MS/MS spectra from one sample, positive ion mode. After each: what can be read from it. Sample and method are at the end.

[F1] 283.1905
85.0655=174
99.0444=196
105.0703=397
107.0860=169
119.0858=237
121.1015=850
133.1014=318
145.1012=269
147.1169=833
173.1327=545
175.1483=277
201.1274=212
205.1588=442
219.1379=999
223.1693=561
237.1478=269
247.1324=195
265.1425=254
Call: Likely formula C16H26O4 ([M+H]+, ion C16H27O4+). Confidence 0.81. Eluted at 501 s.
Fragment ions: 85.0655 = C5H9O+; 99.0444 = C5H7O2+; 105.0703 = C8H9+; 107.0860 = C8H11+; 119.0858 = C9H11+; 121.1015 = C9H13+; 147.1169 = C11H15+; 173.1327 = C13H17+; 175.1483 = C13H19+; 201.1274 = C14H17O+; 205.1588 = C14H21O+; 219.1379 = C14H19O2+; 223.1693 = C14H23O2+

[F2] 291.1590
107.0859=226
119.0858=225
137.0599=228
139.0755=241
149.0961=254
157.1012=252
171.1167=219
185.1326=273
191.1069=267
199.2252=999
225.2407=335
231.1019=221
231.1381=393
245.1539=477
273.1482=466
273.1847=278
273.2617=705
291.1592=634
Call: Likely formula C17H22O4 ([M+H]+, ion C17H23O4+). Confidence 0.83. Eluted at 502 s.
Fragment ions: 107.0859 = C8H11+; 119.0858 = C9H11+; 137.0599 = C8H9O2+; 139.0755 = C8H11O2+; 149.0961 = C10H13O+; 157.1012 = C12H13+; 171.1167 = C13H15+; 185.1326 = C14H17+; 191.1069 = C12H15O2+; 231.1019 = C14H15O3+; 231.1381 = C15H19O2+; 245.1539 = C16H21O2+; 291.1592 = C17H23O4+ precursor

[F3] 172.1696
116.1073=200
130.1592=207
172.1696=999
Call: Likely formula C10H21NO ([M+H]+, ion C10H22NO+). Confidence 0.99. Eluted at 503 s.
Ranked candidates for C10H21NO [M+H]+: N,N-Dibutylacetamide, CCCCN(CCCC)C(C)=O (0.39); something else (0.61)
Fragment ions: 116.1073 = C6H14NO+; 130.1592 = C8H20N+; 172.1696 = C10H22NO+ precursor

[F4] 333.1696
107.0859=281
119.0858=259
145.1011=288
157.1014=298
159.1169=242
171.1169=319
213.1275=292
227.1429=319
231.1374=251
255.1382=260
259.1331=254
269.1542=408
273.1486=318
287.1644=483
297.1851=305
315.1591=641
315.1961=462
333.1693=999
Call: The ion is C19H25O5+. Confidence 1.00. Eluted at 507 s.
Fragment ions: 107.0859 = C8H11+; 119.0858 = C9H11+; 157.1014 = C12H13+; 159.1169 = C12H15+; 171.1169 = C13H15+; 213.1275 = C15H17O+; 255.1382 = C17H19O2+; 259.1331 = C16H19O3+; 269.1542 = C18H21O2+; 273.1486 = C17H21O3+; 287.1644 = C18H23O3+; 333.1693 = C19H25O5+ precursor

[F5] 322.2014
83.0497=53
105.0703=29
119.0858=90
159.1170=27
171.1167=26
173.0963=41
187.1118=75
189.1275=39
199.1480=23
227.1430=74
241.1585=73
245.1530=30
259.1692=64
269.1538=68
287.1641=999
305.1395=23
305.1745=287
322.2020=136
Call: Likely formula C18H24O4 ([M+NH4]+, ion C18H28NO4+). Eluted at 507 s.

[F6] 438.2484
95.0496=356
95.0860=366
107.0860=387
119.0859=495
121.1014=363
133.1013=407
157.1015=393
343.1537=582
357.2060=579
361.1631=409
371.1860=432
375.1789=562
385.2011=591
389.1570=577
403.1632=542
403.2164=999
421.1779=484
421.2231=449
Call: Likely formula C23H32O7 ([M+NH4]+, ion C23H36NO7+). Confidence 0.94. Eluted at 509 s.
Fragment ions: 95.0496 = C6H7O+; 95.0860 = C7H11+; 107.0860 = C8H11+; 119.0859 = C9H11+; 121.1014 = C9H13+; 157.1015 = C12H13+; 371.1860 = C22H27O5+; 385.2011 = C23H29O5+; 421.2231 = C23H33O7+

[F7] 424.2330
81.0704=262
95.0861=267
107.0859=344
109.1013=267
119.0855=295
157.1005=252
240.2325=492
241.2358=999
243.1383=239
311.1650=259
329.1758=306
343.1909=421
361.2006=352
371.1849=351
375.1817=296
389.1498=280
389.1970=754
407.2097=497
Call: The ion is C22H34NO7+. Confidence 0.98. Eluted at 509 s.
Fragment ions: 81.0704 = C6H9+; 95.0861 = C7H11+; 107.0859 = C8H11+; 109.1013 = C8H13+; 119.0855 = C9H11+; 240.2325 = C15H30NO+; 243.1383 = C16H19O2+; 311.1650 = C20H23O3+; 329.1758 = C20H25O4+; 343.1909 = C21H27O4+; 375.1817 = C21H27O6+; 389.1970 = C22H29O6+

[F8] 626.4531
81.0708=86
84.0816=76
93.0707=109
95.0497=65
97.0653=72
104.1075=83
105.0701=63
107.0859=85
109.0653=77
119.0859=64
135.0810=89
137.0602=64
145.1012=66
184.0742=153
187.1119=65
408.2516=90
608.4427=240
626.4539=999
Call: Formula candidates: C37H60N3O5+ (score 0.82, explains 95%). Assuming C37H60N3O5+: fragment formulas: 608.4427 C37H58N3O4+, 408.2516 C21H34N3O5+, 187.1119 C13H15O+, 137.0602 C8H9O2+, 135.0810 C9H11O+, 119.0859 C9H11+, 109.0653 C7H9O+, 107.0859 C8H11+, 105.0701 C8H9+, 104.1075 C5H14NO+, 97.0653 C6H9O+, 95.0497 C6H7O+, 93.0707 C7H9+, 84.0816 C5H10N+, 81.0708 C6H9+. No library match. Eluted at 513 s.

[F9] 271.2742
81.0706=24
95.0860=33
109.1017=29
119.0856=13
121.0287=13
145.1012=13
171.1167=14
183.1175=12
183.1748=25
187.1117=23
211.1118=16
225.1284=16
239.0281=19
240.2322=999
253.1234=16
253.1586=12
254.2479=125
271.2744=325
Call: Tentatively N-[3-(methylamino)propyl]dodecanamide, CCCCCCCCCCCC(=O)NCCCNC or a related isomer (C16H34N2O, [M+H]+). Confidence 0.66. Eluted at 514 s.
Ranked candidates for C16H34N2O [M+H]+: N-[3-(methylamino)propyl]dodecanamide, CCCCCCCCCCCC(=O)NCCCNC (0.66); something else (0.34)
Fragment ions: 240.2322 = C15H30NO+; 254.2479 = C16H32NO+; 271.2744 = C16H35N2O+ precursor

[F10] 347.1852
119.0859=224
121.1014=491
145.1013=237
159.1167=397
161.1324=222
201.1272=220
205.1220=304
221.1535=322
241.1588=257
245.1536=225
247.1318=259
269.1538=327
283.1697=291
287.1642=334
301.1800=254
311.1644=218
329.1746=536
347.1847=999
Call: The ion is C20H27O5+. Confidence 1.00. Eluted at 516 s.
Fragment ions: 119.0859 = C9H11+; 121.1014 = C9H13+; 159.1167 = C12H15+; 161.1324 = C12H17+; 201.1272 = C14H17O+; 221.1535 = C14H21O2+; 241.1588 = C17H21O+; 245.1536 = C16H21O2+; 269.1538 = C18H21O2+; 283.1697 = C19H23O2+; 287.1642 = C18H23O3+; 301.1800 = C19H25O3+; 311.1644 = C20H23O3+; 347.1847 = C20H27O5+ precursor

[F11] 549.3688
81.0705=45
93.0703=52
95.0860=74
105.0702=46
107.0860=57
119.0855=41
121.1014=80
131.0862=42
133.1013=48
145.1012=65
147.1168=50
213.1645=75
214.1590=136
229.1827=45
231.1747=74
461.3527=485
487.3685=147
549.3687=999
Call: Formula candidates: C34H49N2O4+ (score 0.86, explains 93%). Assuming C34H49N2O4+: assigned ions: 487.3685 C33H47N2O+, 461.3527 C31H45N2O+, 231.1747 C16H23O+, 214.1590 C15H20N+, 213.1645 C16H21+, 147.1168 C11H15+, 131.0862 C10H11+, 121.1014 C9H13+, 119.0855 C9H11+, 107.0860 C8H11+, 105.0702 C8H9+, 95.0860 C7H11+, 93.0703 C7H9+, 81.0705 C6H9+. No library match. Eluted at 516 s.

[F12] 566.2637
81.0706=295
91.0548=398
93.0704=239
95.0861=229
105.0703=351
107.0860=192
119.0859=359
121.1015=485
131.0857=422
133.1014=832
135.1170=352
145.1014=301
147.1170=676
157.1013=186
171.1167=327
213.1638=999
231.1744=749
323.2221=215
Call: A weak lead: SQMG 16:4, C25H40O11S, [M+NH4]+. Confidence 0.56. Eluted at 518 s.
Fragment ions: 81.0706 = C6H9+; 91.0548 = C7H7+; 93.0704 = C7H9+; 95.0861 = C7H11+; 105.0703 = C8H9+; 107.0860 = C8H11+; 119.0859 = C9H11+; 121.1015 = C9H13+; 131.0857 = C10H11+; 135.1170 = C10H15+; 147.1170 = C11H15+; 157.1013 = C12H13+; 171.1167 = C13H15+; 213.1638 = C16H21+; 231.1744 = C16H23O+; 323.2221 = C19H31O4+

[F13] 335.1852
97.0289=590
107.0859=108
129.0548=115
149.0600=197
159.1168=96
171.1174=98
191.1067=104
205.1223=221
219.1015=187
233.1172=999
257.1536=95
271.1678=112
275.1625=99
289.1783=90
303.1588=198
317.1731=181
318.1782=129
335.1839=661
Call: Formula candidates: C19H27O5+ (score 0.91, explains 58%). Assuming C19H27O5+: assigned ions: 233.1172 C14H17O3+, 219.1015 C13H15O3+, 205.1223 C13H17O2+, 191.1067 C12H15O2+, 171.1174 C13H15+, 159.1168 C12H15+, 149.0600 C9H9O2+, 129.0548 C6H9O3+, 107.0859 C8H11+, 97.0289 C5H5O2+. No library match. Eluted at 520 s.

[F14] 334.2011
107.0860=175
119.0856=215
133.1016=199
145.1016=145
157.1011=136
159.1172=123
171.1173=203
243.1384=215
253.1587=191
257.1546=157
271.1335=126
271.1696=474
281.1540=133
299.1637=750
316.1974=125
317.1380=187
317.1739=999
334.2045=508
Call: Likely formula C19H24O4 ([M+NH4]+, ion C19H28NO4+). Confidence 0.95. Eluted at 521 s.
Fragment ions: 107.0860 = C8H11+; 119.0856 = C9H11+; 157.1011 = C12H13+; 159.1172 = C12H15+; 171.1173 = C13H15+; 243.1384 = C16H19O2+; 253.1587 = C18H21O+; 257.1546 = C17H21O2+; 271.1335 = C17H19O3+; 271.1696 = C18H23O2+; 281.1540 = C19H21O2+; 334.2045 = C19H28NO4+ precursor

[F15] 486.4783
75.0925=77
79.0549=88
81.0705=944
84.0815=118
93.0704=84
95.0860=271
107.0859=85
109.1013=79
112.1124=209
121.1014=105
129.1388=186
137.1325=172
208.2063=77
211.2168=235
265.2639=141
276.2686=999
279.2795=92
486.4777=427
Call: Likely formula C32H59N3 ([M+H]+, ion C32H60N3+). Confidence 0.77. Eluted at 522 s.
Ranked candidates for C32H59N3 [M+H]+: CC(C)=CCCC(C)=CCCC(C)=CCNCCCCNCCCNCC=C(C)CCC=C(C)C (in silico) (0.07); CC(C)=CCCC(C)=CCCC(C)=CCNCCCCN(CC=C(C)CCC=C(C)C)CCCN (in silico) (0.03); something else (0.90)
Fragment ions: 75.0925 = C3H11N2+; 79.0549 = C6H7+; 81.0705 = C6H9+; 84.0815 = C5H10N+; 93.0704 = C7H9+; 95.0860 = C7H11+; 107.0859 = C8H11+; 109.1013 = C8H13+; 112.1124 = C7H14N+; 121.1014 = C9H13+; 129.1388 = C7H17N2+; 137.1325 = C10H17+; 208.2063 = C14H26N+; 211.2168 = C13H27N2+; 265.2639 = C17H33N2+; 279.2795 = C18H35N2+; 486.4777 = C32H60N3+ precursor

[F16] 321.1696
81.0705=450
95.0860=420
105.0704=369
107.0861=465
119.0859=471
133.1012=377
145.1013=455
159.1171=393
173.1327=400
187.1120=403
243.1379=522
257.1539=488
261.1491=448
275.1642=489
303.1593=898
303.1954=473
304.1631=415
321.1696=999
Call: Likely formula C18H24O5 ([M+H]+, ion C18H25O5+). Confidence 0.89. Eluted at 522 s.
Fragment ions: 81.0705 = C6H9+; 95.0860 = C7H11+; 105.0704 = C8H9+; 107.0861 = C8H11+; 119.0859 = C9H11+; 159.1171 = C12H15+; 173.1327 = C13H17+; 187.1120 = C13H15O+; 243.1379 = C16H19O2+; 257.1539 = C17H21O2+; 261.1491 = C16H21O3+; 275.1642 = C17H23O3+; 303.1593 = C18H23O4+; 321.1696 = C18H25O5+ precursor

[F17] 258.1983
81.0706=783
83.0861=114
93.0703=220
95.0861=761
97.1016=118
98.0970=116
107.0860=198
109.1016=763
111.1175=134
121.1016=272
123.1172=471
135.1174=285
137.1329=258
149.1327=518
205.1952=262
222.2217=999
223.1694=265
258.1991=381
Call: Mass differences fit HCl to 222.2217. Low-mass fragments fit 149.1327 C11H17+, 137.1329 C10H17+, 135.1174 C10H15+, 123.1172 C9H15+, 121.1016 C9H13+, 111.1175 C8H15+, 109.1016 C8H13+, 107.0860 C8H11+, 98.0970 C6H12N+, 97.1016 C7H13+, 95.0861 C7H11+, 93.0703 C7H9+, 83.0861 C6H11+, 81.0706 C6H9+. Formula: undetermined. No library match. Eluted at 522 s.

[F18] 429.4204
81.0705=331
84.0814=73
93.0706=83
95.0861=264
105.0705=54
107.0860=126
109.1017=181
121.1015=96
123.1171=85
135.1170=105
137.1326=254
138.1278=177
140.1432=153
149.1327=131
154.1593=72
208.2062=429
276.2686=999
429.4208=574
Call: Tentatively CC(C)=CCNCCCCN(CC=C(C)C)CC1C(C)=CCC2C(C)(C)CCCC12C or a related isomer (C29H52N2, [M+H]+). Confidence 0.51. Eluted at 523 s.
Ranked candidates for C29H52N2 [M+H]+: CC(C)=CCNCCCCN(CC=C(C)C)CC1C(C)=CCC2C(C)(C)CCCC12C (0.19); CC(C)=CCCC(C)=CCCC(C)=CCNCCCCNCC=C(C)CCC=C(C)C (in silico) (0.10); something else (0.71)
Fragment ions: 81.0705 = C6H9+; 84.0814 = C5H10N+; 93.0706 = C7H9+; 95.0861 = C7H11+; 105.0705 = C8H9+; 107.0860 = C8H11+; 109.1017 = C8H13+; 121.1015 = C9H13+; 123.1171 = C9H15+; 135.1170 = C10H15+; 137.1326 = C10H17+; 138.1278 = C9H16N+; 140.1432 = C9H18N+; 149.1327 = C11H17+; 154.1593 = C10H20N+; 208.2062 = C14H26N+; 276.2686 = C19H34N+; 429.4208 = C29H53N2+ precursor

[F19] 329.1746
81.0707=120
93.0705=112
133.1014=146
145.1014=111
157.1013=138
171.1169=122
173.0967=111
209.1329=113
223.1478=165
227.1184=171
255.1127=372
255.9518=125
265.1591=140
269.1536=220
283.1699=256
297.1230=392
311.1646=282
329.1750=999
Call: The ion is C20H25O4+. Confidence 1.00. Eluted at 524 s.
Fragment ions: 81.0707 = C6H9+; 93.0705 = C7H9+; 157.1013 = C12H13+; 171.1169 = C13H15+; 173.0967 = C12H13O+; 209.1329 = C16H17+; 265.1591 = C19H21O+; 269.1536 = C18H21O2+; 283.1699 = C19H23O2+; 311.1646 = C20H23O3+; 329.1750 = C20H25O4+ precursor

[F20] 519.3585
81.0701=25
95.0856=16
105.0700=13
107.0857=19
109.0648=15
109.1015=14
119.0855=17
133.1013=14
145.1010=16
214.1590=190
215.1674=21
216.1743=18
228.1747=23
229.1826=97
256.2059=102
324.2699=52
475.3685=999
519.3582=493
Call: Likely formula C33H46N2O3 ([M+H]+, ion C33H47N2O3+). Confidence 0.72. Eluted at 525 s.
Fragment ions: 214.1590 = C15H20N+; 324.2699 = C23H34N+; 475.3685 = C32H47N2O+; 519.3582 = C33H47N2O3+ precursor

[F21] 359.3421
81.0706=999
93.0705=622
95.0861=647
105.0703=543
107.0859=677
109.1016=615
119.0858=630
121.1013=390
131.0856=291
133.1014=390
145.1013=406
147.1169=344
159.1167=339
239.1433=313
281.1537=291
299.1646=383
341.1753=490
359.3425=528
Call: Likely formula C24H42N2 ([M+H]+, ion C24H43N2+). Confidence 0.76. Eluted at 527 s.
Fragment ions: 81.0706 = C6H9+; 93.0705 = C7H9+; 95.0861 = C7H11+; 105.0703 = C8H9+; 107.0859 = C8H11+; 109.1016 = C8H13+; 119.0858 = C9H11+; 121.1013 = C9H13+; 131.0856 = C10H11+; 147.1169 = C11H15+; 159.1167 = C12H15+; 359.3425 = C24H43N2+ precursor

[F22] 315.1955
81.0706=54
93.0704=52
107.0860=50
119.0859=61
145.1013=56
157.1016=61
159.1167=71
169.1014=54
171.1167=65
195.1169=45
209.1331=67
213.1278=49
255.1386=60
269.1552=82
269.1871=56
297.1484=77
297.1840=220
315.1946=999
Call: Mass differences fit C2H6O to 269.1552. Low-mass fragments fit 169.1014 C13H13+, 157.1016 C12H13+, 119.0859 C9H11+, 107.0860 C8H11+, 93.0704 C7H9+, 81.0706 C6H9+. Formula: undetermined. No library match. Eluted at 528 s.

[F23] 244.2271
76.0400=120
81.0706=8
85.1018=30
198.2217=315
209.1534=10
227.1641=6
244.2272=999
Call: Tentatively 2-(dodecylamino)acetic acid, CCCCCCCCCCCCNCC(=O)O or a related isomer (C14H29NO2, [M+H]+). Likely class: Carboxylic acids and derivatives. Confidence 0.63. Eluted at 529 s.
Ranked candidates for C14H29NO2 [M+H]+: 2-(dodecylamino)acetic acid, CCCCCCCCCCCCNCC(=O)O (0.63); something else (0.37)
Fragment ions: 76.0400 = C2H6NO2+; 85.1018 = C6H13+; 198.2217 = C13H28N+; 244.2272 = C14H30NO2+ precursor

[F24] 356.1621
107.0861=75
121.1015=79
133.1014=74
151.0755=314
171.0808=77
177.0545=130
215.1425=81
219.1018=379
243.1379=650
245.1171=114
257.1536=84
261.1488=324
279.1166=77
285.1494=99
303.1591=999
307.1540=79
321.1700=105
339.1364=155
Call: Ion formula probably C18H27ClNO4+. Confidence 0.76. Eluted at 529 s.
Fragment ions: 107.0861 = C8H11+; 121.1015 = C9H13+; 151.0755 = C9H11O2+; 171.0808 = C12H11O+; 177.0545 = C10H9O3+; 219.1018 = C13H15O3+; 243.1379 = C16H19O2+; 257.1536 = C17H21O2+; 261.1488 = C16H21O3+; 279.1166 = C16H20ClO2+; 339.1364 = C18H24ClO4+

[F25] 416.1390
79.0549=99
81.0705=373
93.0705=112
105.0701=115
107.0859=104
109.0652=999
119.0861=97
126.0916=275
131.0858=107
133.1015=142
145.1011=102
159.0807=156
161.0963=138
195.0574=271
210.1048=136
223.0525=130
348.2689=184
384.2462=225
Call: Likely formula C20H27Cl2NO4 ([M+H]+, ion C20H28Cl2NO4+). A better scan would help confirm this. Confidence 0.76. Eluted at 533 s.
Fragment ions: 79.0549 = C6H7+; 81.0705 = C6H9+; 93.0705 = C7H9+; 105.0701 = C8H9+; 107.0859 = C8H11+; 109.0652 = C7H9O+; 119.0861 = C9H11+; 126.0916 = C7H12NO+; 131.0858 = C10H11+; 159.0807 = C11H11O+; 161.0963 = C11H13O+; 195.0574 = C11H12ClO+; 210.1048 = C12H17ClN+; 223.0525 = C12H12ClO2+

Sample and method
MS platform: Q Exactive
Preparation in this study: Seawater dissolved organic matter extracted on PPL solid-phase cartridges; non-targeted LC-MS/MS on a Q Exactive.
Run details: run type: pooled QC
Study: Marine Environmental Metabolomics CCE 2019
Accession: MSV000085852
